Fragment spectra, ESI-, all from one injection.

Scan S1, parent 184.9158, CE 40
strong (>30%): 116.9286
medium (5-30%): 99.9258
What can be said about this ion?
Likely inorganic or metal-containing ion. Elutes at 866 s.

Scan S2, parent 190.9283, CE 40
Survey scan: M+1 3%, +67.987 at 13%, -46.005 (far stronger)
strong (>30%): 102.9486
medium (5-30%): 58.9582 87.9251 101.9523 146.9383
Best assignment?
Likely inorganic or metal-containing ion. Elutes at 870 s.

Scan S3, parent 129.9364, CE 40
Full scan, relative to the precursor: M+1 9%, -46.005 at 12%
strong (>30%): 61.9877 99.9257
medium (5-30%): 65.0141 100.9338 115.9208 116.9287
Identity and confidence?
Likely inorganic or metal-containing ion. Elutes at 875 s.

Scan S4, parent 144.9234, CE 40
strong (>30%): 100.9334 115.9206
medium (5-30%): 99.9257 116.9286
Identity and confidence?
Likely inorganic or metal-containing ion. Elutes at 863 s.

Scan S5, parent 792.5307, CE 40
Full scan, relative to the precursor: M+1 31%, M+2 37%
strong (>30%): 255.2332 [C16H31O2-] 279.2328 [C18H31O2-]
medium (5-30%): 78.9584 82.9430 91.9380 189.0584 207.9572 [C5H4ClNO4P-] 210.8316 321.3285 449.3334 742.5297
Best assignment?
C42H80ClNO8P-; most likely C42H80NO8P as [M+Cl]-. No structure assigned. Class: Glycerophospholipids. Elutes at 875 s.

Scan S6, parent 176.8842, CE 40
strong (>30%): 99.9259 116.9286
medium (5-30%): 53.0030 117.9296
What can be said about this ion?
Likely inorganic or metal-containing ion. The spectrum may be mixed. Elutes at 876 s.

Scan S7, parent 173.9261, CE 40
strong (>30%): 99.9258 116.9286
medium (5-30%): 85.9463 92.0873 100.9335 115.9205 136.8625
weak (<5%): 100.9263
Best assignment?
Likely inorganic or metal-containing ion. Elutes at 876 s.

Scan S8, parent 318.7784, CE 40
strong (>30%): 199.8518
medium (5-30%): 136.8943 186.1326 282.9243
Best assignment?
Likely inorganic or metal-containing ion. Elutes at 867 s.

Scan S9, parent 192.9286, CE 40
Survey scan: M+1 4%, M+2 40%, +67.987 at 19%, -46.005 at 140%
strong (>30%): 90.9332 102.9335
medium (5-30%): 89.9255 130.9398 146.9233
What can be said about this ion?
Likely inorganic or metal-containing ion. Elutes at 867 s.

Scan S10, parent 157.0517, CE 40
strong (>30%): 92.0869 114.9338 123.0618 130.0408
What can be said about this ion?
Best ion formula, uncertain: C8H5N4-. This scan alone may not settle the call. Much of the strong signal is not assigned to this ion. Elutes at 867 s.

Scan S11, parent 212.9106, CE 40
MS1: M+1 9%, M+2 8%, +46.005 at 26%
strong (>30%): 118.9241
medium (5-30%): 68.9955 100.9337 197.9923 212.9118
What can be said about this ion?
Likely inorganic or metal-containing ion. Elutes at 873 s.

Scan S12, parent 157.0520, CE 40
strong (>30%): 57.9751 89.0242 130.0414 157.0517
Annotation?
Best ion formula, uncertain: C8H5N4-. This scan alone may not settle the call. Much of the strong signal is not assigned to this ion. Elutes at 878 s.

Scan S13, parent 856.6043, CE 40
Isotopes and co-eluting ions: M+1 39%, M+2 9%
strong (>30%): 78.9586 [O3P-] 283.2651 [C18H35O2-] 305.2483 [C20H33O2-]
medium (5-30%): 131.0890 163.0175 [C5H8O4P-] 168.0452 [C11H6NO-] 334.2375 456.4723 602.6558 796.5923
What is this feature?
C47H87NO10P-; most likely C46H86NO8P as [M+HCOO]-. No structure assigned. Class: Glycerophospholipids. Elutes at 861 s.

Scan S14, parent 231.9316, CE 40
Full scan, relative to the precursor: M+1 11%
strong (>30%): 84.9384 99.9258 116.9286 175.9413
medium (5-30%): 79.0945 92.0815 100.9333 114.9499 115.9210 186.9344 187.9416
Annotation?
Likely inorganic or metal-containing ion. Elutes at 878 s.

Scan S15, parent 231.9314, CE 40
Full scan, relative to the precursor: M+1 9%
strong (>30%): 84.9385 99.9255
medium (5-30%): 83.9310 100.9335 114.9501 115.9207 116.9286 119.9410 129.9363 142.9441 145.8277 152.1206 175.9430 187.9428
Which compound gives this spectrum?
Likely inorganic or metal-containing ion. Elutes at 867 s.

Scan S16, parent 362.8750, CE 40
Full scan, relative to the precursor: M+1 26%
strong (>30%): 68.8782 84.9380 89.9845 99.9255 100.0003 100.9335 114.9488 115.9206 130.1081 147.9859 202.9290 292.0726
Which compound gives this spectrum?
Likely inorganic or metal-containing ion. Elutes at 874 s.

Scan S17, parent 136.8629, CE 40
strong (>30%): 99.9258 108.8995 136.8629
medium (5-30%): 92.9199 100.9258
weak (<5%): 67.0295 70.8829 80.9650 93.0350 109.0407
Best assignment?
Likely inorganic or metal-containing ion. The spectrum may be mixed. Elutes at 860 s.

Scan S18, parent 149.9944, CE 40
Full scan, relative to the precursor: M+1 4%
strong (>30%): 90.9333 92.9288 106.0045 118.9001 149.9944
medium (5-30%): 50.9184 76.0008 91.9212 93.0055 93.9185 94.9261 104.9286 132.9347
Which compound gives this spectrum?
Likely inorganic or metal-containing ion. Elutes at 871 s.

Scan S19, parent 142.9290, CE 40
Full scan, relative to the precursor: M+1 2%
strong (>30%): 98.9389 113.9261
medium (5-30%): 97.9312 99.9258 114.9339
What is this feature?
Likely inorganic or metal-containing ion. Elutes at 878 s.

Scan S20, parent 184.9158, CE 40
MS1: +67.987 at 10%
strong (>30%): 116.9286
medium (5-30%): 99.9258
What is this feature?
Likely inorganic or metal-containing ion. Elutes at 877 s.

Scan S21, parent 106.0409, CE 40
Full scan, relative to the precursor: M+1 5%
strong (>30%): 106.0409 [C5H4N3- precursor]
medium (5-30%): 64.0186 [C4H2N-] 65.0139 [C3HN2-]
weak (<5%): 81.9408 86.9041
Best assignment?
C5H4N3-; most likely C5H5N3 as [M-H]-. No structure assigned. Elutes at 874 s.

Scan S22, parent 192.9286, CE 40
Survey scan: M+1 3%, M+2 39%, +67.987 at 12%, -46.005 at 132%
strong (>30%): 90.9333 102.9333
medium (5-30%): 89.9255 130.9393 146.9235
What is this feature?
Likely inorganic or metal-containing ion. Elutes at 878 s.

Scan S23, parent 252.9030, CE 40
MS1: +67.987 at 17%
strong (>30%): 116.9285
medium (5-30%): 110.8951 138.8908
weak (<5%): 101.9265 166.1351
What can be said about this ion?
Likely inorganic or metal-containing ion. This scan alone may not settle the call. Elutes at 865 s.

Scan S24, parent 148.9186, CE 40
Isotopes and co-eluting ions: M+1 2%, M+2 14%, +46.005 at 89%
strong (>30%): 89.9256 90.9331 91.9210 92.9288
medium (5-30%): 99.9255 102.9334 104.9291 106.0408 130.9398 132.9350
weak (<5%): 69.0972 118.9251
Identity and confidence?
Likely inorganic or metal-containing ion. Elutes at 866 s.

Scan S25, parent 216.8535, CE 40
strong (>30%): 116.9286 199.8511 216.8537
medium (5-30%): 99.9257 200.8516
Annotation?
Likely inorganic or metal-containing ion. Elutes at 869 s.

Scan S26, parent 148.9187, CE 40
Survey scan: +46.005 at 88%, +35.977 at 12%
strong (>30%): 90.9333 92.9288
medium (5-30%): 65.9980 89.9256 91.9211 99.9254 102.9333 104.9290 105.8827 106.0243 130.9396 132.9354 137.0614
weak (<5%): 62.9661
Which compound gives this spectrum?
Likely inorganic or metal-containing ion. Elutes at 878 s.

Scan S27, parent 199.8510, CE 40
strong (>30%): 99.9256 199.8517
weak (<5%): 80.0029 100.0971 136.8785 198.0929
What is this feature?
Likely inorganic or metal-containing ion. This scan alone may not settle the call. Elutes at 863 s.

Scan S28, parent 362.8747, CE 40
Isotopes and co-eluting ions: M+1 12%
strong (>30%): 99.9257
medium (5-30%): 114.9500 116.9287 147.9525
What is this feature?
Likely inorganic or metal-containing ion. Elutes at 863 s.

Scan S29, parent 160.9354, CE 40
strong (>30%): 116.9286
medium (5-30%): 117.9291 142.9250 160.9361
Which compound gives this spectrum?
Likely inorganic or metal-containing ion. Elutes at 877 s.

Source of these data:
Organism or sample type: Canis lupus familiaris
Instrument: Thermo Q Exactive Orbitrap
Study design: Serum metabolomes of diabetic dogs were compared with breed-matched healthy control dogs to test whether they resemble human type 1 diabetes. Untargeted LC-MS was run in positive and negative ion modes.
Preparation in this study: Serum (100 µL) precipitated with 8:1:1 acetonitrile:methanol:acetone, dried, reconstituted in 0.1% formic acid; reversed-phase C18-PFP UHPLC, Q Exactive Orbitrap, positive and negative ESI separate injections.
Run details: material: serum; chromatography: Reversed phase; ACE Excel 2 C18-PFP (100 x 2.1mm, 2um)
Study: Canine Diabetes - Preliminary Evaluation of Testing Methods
